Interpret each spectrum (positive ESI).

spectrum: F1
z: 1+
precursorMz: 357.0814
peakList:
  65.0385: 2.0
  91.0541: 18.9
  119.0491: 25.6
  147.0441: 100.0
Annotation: Composition C15H17O10+; not identified further. A better scan would help confirm this. It comes off at 2.2 min.
Fragment ions: 91.0541: C7H7+; 119.0491: C8H7O+; 147.0441: C9H7O2+

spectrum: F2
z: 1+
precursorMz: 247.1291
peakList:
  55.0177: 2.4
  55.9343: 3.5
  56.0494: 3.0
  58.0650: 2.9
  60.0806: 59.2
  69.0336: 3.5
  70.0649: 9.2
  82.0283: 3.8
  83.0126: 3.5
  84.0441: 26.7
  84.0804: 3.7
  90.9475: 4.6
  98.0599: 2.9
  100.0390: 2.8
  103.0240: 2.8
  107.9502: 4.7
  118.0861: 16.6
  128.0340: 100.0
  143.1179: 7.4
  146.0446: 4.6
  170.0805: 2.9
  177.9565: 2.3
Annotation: Tentative composition C10H19N2O5+. It comes off at 0.9 min.
Fragment ions: 60.0806: C3H10N+; 70.0649: C4H8N+; 84.0441: C4H6NO+; 118.0861: C5H12NO2+; 128.0340: C5H6NO3+; 143.1179: C7H15N2O+; 146.0446: C5H8NO4+

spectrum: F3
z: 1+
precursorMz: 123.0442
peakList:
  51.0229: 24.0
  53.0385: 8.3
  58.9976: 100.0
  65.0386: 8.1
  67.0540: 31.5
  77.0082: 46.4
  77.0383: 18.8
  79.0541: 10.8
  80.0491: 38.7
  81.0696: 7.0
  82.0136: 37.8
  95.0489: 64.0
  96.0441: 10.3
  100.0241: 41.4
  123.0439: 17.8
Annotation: C7H7O2+; most likely C7H6O2 as [M+H]+. No structure assigned. Much of the strong signal is not assigned to this ion. It comes off at 1.5 min.

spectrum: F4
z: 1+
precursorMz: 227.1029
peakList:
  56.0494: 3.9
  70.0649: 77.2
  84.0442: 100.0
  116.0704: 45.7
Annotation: Tentatively PyroGlu-Pro, O=C1CCC(C(=O)N2CCCC2C(=O)O)N1 or a related isomer (C10H14N2O4, [M+H]+). It comes off at 2.1 min.
Candidates, with the chance of each: PyroGlu-Pro, O=C1CCC(C(=O)N2CCCC2C(=O)O)N1 as [M+H]+ (0.58); Glu-Pro, NC(CCC(=O)O)C(=O)N1CCCC1C(=O)O as [M+H-H2O]+ (0.06); not listed (0.36)
Fragment ions: 70.0649: C4H8N+; 84.0442: C4H6NO+; 116.0704: C5H10NO2+

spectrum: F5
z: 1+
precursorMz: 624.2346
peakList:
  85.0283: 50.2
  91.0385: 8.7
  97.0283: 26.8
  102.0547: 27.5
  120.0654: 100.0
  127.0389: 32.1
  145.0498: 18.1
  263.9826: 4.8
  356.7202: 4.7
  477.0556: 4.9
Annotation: By mass alone: 127.0389 C6H7O3+, 120.0654 C4H10NO3+, 102.0547 C4H8NO2+, 97.0283 C5H5O2+, 91.0385 C3H7O3+, 85.0283 C4H5O2+. Formula candidates: C26H44NO12P2+ (91% of fragment height). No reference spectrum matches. It comes off at 0.8 min.

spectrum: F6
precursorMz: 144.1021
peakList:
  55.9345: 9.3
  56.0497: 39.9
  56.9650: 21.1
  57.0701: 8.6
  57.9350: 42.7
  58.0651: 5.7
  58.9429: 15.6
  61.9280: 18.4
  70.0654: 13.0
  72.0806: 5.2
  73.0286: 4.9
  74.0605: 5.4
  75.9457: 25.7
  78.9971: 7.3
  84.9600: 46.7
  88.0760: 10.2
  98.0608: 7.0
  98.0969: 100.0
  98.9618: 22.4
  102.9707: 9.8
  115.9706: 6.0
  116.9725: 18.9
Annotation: Composition C7H14NO2+; not identified further. Much of the strong signal is not assigned to this ion. It comes off at 1.3 min.

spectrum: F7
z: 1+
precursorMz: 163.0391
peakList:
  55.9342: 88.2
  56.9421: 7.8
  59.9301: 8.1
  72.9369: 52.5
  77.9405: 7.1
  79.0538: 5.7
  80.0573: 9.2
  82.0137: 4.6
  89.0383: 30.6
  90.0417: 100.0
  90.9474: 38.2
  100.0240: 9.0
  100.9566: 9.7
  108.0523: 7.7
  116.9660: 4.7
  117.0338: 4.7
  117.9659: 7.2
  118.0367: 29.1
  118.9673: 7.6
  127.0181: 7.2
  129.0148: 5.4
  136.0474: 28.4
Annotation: Tentative composition C9H7O3+. Much of the strong signal is not assigned to this ion. It comes off at 1.5 min.

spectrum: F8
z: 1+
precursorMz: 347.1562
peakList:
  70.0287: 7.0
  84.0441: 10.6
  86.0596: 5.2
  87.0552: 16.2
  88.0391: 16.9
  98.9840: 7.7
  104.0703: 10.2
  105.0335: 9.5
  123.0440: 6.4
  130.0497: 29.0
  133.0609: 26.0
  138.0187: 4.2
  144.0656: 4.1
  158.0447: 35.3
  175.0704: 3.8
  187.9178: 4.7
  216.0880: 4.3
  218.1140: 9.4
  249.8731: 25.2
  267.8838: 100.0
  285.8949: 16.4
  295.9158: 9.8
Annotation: Tentative composition C13H23N4O7+. It comes off at 0.9 min.
Fragment ions: 70.0287: C3H4NO+; 84.0441: C4H6NO+; 86.0596: C4H8NO+; 87.0552: C3H7N2O+; 88.0391: C3H6NO2+; 104.0703: C4H10NO2+; 105.0335: C7H5O+; 123.0440: C7H7O2+; 130.0497: C5H8NO3+; 133.0609: C4H9N2O3+; 138.0187: C6H4NO3+; 144.0656: C6H10NO3+; 158.0447: C6H8NO4+; 218.1140: C8H16N3O4+

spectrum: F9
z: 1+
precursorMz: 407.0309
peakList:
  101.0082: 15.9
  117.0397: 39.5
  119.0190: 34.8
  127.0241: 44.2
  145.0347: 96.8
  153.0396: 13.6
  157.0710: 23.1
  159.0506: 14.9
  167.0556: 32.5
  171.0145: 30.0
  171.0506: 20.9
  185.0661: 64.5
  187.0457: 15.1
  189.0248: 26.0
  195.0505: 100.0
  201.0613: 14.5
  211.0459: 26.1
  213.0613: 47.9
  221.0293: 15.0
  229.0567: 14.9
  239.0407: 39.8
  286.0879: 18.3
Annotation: Formula: undetermined. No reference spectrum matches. It comes off at 1.0 min.

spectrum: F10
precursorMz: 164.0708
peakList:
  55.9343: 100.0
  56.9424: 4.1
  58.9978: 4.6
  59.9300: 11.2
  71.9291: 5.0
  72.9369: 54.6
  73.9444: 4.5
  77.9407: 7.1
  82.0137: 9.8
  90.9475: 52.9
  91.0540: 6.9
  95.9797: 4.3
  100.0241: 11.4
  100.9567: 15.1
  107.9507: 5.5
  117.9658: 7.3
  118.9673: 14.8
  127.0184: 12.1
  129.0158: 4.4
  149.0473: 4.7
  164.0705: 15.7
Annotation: Composition C9H10NO2+; not identified further. A better scan would help confirm this. Much of the strong signal is not assigned to this ion. It comes off at 1.2 min.

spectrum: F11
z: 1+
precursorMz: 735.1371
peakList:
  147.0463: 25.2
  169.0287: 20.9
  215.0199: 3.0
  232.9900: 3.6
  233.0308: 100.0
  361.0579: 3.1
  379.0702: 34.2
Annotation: Composition C30H32NaO20+; not identified further. Another ion of the same compound would help confirm this. It comes off at 2.2 min.

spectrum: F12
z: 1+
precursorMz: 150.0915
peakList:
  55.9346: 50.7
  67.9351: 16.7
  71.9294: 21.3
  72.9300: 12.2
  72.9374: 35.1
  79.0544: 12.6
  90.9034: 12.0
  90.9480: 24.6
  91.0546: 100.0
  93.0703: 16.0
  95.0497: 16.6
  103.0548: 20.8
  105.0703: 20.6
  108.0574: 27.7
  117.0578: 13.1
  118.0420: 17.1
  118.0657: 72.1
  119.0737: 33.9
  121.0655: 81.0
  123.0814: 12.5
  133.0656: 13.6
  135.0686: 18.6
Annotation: Tentative composition C9H12NO+. This spectrum alone may not be enough to confirm it. It comes off at 2.1 min.
Fragment ions: 79.0544: C6H7+ loss of C3H5NO; 91.0546: C7H7+ loss of C2H5NO; 93.0703: C7H9+ loss of C2H3NO; 95.0497: C6H7O+ loss of C3H5N; 103.0548: C8H7+ loss of CH5NO; 105.0703: C8H9+ loss of CH3NO; 108.0574: C7H8O+•; 117.0578: C8H7N+•; 118.0420: C8H6O+•; 118.0657: C8H8N+ loss of CH4O; 119.0737: C8H9N+•; 121.0655: C8H9O+ loss of CH3N; 133.0656: C9H9O+ loss of NH3; 135.0686: C8H9NO+•

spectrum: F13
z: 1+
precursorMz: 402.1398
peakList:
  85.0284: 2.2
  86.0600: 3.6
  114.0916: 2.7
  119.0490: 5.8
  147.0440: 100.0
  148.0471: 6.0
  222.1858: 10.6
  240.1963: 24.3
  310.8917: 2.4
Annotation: Tentative composition C17H24NO10+. It comes off at 2.1 min.
Fragment ions: 119.0490: C8H7O+; 147.0440: C9H7O2+

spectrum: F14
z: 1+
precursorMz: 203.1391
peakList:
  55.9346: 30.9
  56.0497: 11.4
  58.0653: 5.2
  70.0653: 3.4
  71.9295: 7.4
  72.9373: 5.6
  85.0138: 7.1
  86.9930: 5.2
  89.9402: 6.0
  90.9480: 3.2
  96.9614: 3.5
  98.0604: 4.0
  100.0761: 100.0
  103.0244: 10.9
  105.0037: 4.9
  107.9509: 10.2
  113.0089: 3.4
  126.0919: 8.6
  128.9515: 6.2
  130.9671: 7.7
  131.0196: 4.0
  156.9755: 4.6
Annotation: C9H19N2O3+; most likely C9H18N2O3 as [M+H]+. No structure assigned. It comes off at 0.9 min.
Fragment ions: 56.0497: C3H6N+; 58.0653: C3H8N+; 100.0761: C5H10NO+; 126.0919: C7H12NO+ loss of C2H7NO2

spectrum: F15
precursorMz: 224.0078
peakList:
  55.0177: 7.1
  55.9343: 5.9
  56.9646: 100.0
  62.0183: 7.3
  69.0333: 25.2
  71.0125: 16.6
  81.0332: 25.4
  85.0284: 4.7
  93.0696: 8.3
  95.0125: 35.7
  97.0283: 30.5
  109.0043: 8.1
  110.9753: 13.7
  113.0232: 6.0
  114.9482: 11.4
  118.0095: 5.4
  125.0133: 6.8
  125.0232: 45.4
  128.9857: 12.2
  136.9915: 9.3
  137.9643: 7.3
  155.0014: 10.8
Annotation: By mass alone: 71.0125 C3H3O2+. Formula: undetermined. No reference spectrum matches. It comes off at 1.0 min.

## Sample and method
Organism: Piper
Mass spectrometer: Orbitrap ID-X
Preparation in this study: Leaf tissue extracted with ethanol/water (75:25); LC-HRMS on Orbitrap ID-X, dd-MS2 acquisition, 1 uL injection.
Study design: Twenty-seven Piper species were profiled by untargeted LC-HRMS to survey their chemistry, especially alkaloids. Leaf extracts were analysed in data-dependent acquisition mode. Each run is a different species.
Material: leaf
Extract: ethanol/water 75:25
Method: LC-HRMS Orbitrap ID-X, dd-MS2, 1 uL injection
Title: Piper Plants LC-HRMS Screening
Keywords: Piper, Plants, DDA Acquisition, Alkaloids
